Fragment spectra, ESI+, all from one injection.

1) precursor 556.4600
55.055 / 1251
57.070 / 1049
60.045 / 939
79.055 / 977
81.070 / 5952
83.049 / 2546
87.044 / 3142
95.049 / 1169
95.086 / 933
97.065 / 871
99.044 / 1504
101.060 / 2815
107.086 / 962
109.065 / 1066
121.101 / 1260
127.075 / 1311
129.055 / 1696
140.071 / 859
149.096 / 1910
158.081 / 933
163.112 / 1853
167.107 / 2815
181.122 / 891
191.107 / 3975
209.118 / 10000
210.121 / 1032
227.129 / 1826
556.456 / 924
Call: Likely formula C32H58O6 ([M+NH4]+, ion C32H62NO6+). (p = 0.83). Retention 5.9 min.
Peak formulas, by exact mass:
- 55.055 = C4H7+
- 57.070 = C4H9+
- 79.055 = C6H7+
- 81.070 = C6H9+
- 83.049 = C5H7O+
- 87.044 = C4H7O2+
- 95.049 = C6H7O+
- 95.086 = C7H11+
- 97.065 = C6H9O+
- 99.044 = C5H7O2+
- 101.060 = C5H9O2+
- 107.086 = C8H11+
- 109.065 = C7H9O+
- 121.101 = C9H13+
- 127.075 = C7H11O2+
- 129.055 = C6H9O3+
- 149.096 = C10H13O+
- 158.081 = C7H12NO3+
- 163.112 = C11H15O+
- 167.107 = C10H15O2+
- 181.122 = C11H17O2+
- 191.107 = C12H15O2+
- 209.118 = C12H17O3+
- 227.129 = C12H19O4+
- 556.456 = precursor

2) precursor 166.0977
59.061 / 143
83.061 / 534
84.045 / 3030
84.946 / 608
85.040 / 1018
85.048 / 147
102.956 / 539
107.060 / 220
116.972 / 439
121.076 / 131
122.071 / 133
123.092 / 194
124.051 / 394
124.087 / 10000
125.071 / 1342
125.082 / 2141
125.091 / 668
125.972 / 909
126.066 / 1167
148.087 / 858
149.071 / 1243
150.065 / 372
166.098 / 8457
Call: Likely formula C8H11N3O ([M+H]+, ion C8H12N3O+). (p = 0.85). Retention 6.0 min.
Ranked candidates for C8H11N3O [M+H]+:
- N-(2,5-dimethylpyrimidin-4-yl)acetamide, CC(=O)Nc1nc(C)ncc1C (in silico), p=0.09
- CC(=O)Nc1cnc(C)nc1C (in silico), p=0.04
- CC(=O)Nc1nc(C)cnc1C (in silico), p=0.04
- other, p=0.83
Peak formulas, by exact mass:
- 83.061 = C4H7N2+
- 84.045 = C4H6NO+
- 85.040 = C3H5N2O+
- 124.087 = C6H10N3+
- 125.071 = C6H9N2O+
- 126.066 = C5H8N3O+
- 148.087 = C8H10N3+
- 149.071 = C8H9N2O+
- 166.098 = precursor

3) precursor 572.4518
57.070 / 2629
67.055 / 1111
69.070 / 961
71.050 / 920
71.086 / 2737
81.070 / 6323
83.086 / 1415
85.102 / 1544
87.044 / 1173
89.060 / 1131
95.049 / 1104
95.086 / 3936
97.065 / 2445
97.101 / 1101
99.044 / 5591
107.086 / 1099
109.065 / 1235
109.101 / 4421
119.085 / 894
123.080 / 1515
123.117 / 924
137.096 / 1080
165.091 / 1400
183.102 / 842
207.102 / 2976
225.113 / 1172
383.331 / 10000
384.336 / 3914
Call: Tentative composition C32H62NO7+. (p = 0.78). Retention 6.0 min.
Peak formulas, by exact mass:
- 57.070 = C4H9+
- 67.055 = C5H7+
- 69.070 = C5H9+
- 71.050 = C4H7O+
- 71.086 = C5H11+
- 81.070 = C6H9+
- 83.086 = C6H11+
- 85.102 = C6H13+
- 87.044 = C4H7O2+
- 95.049 = C6H7O+
- 95.086 = C7H11+
- 97.065 = C6H9O+
- 97.101 = C7H13+
- 99.044 = C5H7O2+
- 107.086 = C8H11+
- 109.065 = C7H9O+
- 109.101 = C8H13+
- 119.085 = C9H11+
- 123.080 = C8H11O+
- 123.117 = C9H15+
- 137.096 = C9H13O+
- 165.091 = C10H13O2+
- 183.102 = C10H15O3+
- 207.102 = C12H15O3+
- 225.113 = C12H17O4+

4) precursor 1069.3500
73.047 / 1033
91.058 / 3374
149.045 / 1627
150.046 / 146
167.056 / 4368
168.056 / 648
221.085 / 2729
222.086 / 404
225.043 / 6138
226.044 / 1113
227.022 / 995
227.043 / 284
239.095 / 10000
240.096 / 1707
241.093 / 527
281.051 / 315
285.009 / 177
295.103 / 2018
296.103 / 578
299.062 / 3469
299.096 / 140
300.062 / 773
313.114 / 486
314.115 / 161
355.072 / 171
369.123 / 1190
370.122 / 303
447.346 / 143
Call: Likely siloxane background ion. (p = 0.95). Retention 6.0 min.

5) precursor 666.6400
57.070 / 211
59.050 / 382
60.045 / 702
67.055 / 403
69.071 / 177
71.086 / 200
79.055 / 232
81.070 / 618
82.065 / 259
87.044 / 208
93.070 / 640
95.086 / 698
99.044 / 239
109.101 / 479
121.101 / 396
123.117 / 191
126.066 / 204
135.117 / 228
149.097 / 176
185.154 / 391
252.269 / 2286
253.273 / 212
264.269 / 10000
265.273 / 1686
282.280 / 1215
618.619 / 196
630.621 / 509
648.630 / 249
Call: Likely the lipid Cer 42:1;O3 (C42H83NO4, [M+H]+). (p = 0.87). Retention 6.0 min.
Peak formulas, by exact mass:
- 60.045 = C2H6NO+
- 67.055 = C5H7+
- 81.070 = C6H9+
- 93.070 = C7H9+
- 95.086 = C7H11+
- 109.101 = C8H13+
- 252.269 = C17H34N+
- 264.269 = C18H34N+
- 282.280 = C18H36NO+
- 630.621 = C42H80NO2+

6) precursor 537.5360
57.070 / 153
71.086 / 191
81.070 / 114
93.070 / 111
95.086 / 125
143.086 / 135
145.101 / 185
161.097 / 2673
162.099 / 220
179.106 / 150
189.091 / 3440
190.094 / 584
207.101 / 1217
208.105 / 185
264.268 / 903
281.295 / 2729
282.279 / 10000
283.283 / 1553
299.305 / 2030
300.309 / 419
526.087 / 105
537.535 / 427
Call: Likely formula C34H68N2O2 ([M+H]+, ion C34H69N2O2+). (p = 0.79). Retention 6.0 min.
Ranked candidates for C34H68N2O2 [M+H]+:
- N-[2-(hexadecanoylamino)ethyl]hexadecanamide, CCCCCCCCCCCCCCCC(=O)NCCNC(=O)CCCCCCCCCCCCCCC, p=0.29
- 2-hexyl-N-[2-(2-hexyldecanoylamino)ethyl]decanamide, CCCCCCCCC(CCCCCC)C(=O)NCCNC(=O)C(CCCCCC)CCCCCCCC, p=0.05
- other, p=0.66
Peak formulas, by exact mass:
- 161.097 = C11H13O+
- 264.268 = C18H34N+
- 281.295 = C18H37N2+
- 282.279 = C18H36NO+
- 299.305 = C18H39N2O+
- 537.535 = precursor

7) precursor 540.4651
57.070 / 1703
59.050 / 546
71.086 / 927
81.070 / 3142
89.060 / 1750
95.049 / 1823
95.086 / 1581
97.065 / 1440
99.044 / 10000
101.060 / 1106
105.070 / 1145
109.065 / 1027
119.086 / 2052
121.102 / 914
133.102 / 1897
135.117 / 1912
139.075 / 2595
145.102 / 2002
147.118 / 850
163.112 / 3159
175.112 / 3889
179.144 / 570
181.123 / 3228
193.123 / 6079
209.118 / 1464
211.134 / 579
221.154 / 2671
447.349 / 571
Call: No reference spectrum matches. Tentative formulas, best first: C32H62NO5+ 0.48. By mass alone: 147.118 C11H15+, 145.102 C11H13+, 135.117 C10H15+, 133.102 C10H13+, 121.102 C9H13+, 119.086 C9H11+, 105.070 C8H9+, 95.086 C7H11+, 89.060 C4H9O2+, 81.070 C6H9+, 71.086 C5H11+, 59.050 C3H7O+, 57.070 C4H9+. Possible markers: 89.060 (polyethylene glycol unit). Retention 6.0 min.

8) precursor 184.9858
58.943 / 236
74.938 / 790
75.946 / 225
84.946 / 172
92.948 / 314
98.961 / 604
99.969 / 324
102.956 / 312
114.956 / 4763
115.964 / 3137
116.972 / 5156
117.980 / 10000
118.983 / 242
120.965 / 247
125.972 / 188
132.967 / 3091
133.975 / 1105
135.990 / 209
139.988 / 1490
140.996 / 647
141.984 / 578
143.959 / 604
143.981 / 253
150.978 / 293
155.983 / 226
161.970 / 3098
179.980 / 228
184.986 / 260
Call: Likely inorganic or metal-containing ion. (p = 0.80). Retention 6.1 min.

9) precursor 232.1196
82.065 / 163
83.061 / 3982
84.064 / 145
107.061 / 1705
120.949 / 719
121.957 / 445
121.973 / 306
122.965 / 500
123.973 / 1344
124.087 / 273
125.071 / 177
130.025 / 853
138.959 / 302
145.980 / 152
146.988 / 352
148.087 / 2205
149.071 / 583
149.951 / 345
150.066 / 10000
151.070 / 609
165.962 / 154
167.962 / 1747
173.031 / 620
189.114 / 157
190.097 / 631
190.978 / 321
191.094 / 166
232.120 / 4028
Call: Likely formula C11H13N5O ([M+H]+, ion C11H14N5O+). (p = 0.84). Retention 6.1 min.
Peak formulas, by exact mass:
- 83.061 = C4H7N2+
- 107.061 = C6H7N2+
- 148.087 = C8H10N3+
- 149.071 = C8H9N2O+
- 150.066 = C7H8N3O+
- 190.097 = C10H12N3O+
- 232.120 = precursor

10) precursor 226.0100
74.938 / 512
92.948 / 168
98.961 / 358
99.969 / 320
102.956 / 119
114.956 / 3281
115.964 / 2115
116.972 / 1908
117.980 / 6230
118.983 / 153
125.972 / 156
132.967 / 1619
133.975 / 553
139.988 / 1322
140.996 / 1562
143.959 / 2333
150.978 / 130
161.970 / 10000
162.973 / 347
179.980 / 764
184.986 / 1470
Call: Likely inorganic or metal-containing ion. (p = 0.80). Retention 6.1 min.

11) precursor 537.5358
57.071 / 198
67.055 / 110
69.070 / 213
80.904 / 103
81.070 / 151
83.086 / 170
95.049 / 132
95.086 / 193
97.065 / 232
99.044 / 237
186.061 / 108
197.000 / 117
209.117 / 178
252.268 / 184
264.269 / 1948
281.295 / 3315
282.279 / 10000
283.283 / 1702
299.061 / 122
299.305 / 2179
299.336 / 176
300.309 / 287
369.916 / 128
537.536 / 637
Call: Tentative composition C34H69N2O2+. (p = 0.63). Retention 6.2 min.
Ranked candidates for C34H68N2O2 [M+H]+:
- N-[2-(hexadecanoylamino)ethyl]hexadecanamide, CCCCCCCCCCCCCCCC(=O)NCCNC(=O)CCCCCCCCCCCCCCC, p=0.33
- N-(2-aminoethyl)-N-hexadecanoylhexadecanamide, CCCCCCCCCCCCCCCC(=O)N(CCN)C(=O)CCCCCCCCCCCCCCC, p=0.04
- other, p=0.63
Peak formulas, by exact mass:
- 264.269 = C18H34N+
- 281.295 = C18H37N2+
- 282.279 = C18H36NO+
- 299.305 = C18H39N2O+
- 537.536 = precursor

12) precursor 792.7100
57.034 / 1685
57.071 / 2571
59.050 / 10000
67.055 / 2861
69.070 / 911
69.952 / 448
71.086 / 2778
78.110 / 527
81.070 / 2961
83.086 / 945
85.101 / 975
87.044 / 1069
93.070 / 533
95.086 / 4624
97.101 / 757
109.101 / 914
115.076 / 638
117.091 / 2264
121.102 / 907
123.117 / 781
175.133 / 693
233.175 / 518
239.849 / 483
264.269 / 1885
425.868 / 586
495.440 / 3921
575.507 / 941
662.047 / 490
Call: Tentative composition C49H94NO6+. Retention 6.2 min.
Peak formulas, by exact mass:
- 57.034 = C3H5O+
- 57.071 = C4H9+
- 59.050 = C3H7O+
- 67.055 = C5H7+
- 69.070 = C5H9+
- 71.086 = C5H11+
- 81.070 = C6H9+
- 83.086 = C6H11+
- 85.101 = C6H13+
- 87.044 = C4H7O2+
- 93.070 = C7H9+
- 95.086 = C7H11+
- 97.101 = C7H13+
- 109.101 = C8H13+
- 115.076 = C6H11O2+
- 117.091 = C6H13O2+
- 121.102 = C9H13+
- 123.117 = C9H15+
- 175.133 = C9H19O3+
- 233.175 = C12H25O4+
- 264.269 = C18H34N+
- 495.440 = C31H59O4+
- 575.507 = C37H67O4+

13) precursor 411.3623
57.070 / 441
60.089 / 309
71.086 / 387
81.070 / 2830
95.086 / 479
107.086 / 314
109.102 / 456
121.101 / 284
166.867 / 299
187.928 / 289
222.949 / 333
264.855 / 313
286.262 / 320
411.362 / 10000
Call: Likely formula C29H46O ([M+H]+, ion C29H47O+). Likely class: Steroids and steroid derivatives. (p = 0.82). Retention 6.3 min.
Ranked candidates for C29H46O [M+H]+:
- Stigmasta-3,5-dien-7-one, CCC(CCC(C)C1CCC2C3C(=O)C=C4C=CCCC4(C)C3CCC12C)C(C)C, p=0.53
- Stigmasta-4,6-dien-3-one, CCC(CCC(C)C1CCC2C3C=CC4=CC(=O)CCC4(C)C3CCC12C)C(C)C, p=0.06
- CCC(CCC(C)C1CCC2C3CC(=O)C4=CC=CCC4(C)C3CCC12C)C(C)C, p=0.05
- other, p=0.36
Peak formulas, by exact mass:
- 57.070 = C4H9+
- 71.086 = C5H11+
- 81.070 = C6H9+
- 95.086 = C7H11+
- 107.086 = C8H11+
- 109.102 = C8H13+
- 121.101 = C9H13+
- 411.362 = precursor

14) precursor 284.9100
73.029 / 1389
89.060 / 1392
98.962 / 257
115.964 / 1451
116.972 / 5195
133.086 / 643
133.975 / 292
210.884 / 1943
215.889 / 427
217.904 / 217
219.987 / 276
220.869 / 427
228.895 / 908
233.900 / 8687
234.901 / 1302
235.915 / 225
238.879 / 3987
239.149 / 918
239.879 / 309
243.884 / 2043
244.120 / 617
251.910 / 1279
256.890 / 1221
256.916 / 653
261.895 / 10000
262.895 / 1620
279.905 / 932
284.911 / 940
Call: Likely inorganic or metal-containing ion. (p = 0.80). Retention 6.3 min.

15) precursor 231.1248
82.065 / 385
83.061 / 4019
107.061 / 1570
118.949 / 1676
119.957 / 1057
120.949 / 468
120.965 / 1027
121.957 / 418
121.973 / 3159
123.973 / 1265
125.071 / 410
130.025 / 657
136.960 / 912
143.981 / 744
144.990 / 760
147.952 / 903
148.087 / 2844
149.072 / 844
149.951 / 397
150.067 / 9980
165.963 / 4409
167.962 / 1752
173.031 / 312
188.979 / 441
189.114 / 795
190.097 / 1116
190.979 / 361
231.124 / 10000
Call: Likely formula C12H14N4O ([M+H]+, ion C12H15N4O+). A better scan would help confirm this. (p = 0.88). Retention 6.3 min.
Peak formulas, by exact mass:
- 83.061 = C4H7N2+
- 107.061 = C6H7N2+
- 125.071 = C6H9N2O+
- 148.087 = C8H10N3+
- 149.072 = C8H9N2O+
- 150.067 = C7H8N3O+
- 189.114 = C10H13N4+
- 190.097 = C10H12N3O+
- 231.124 = precursor

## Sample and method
Sample origin: Homo sapiens
Instrument: Q Exactive
Material: feces
Extract: ethanol-water (9:1)
Method: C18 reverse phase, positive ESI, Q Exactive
Time: day 9
MassIVE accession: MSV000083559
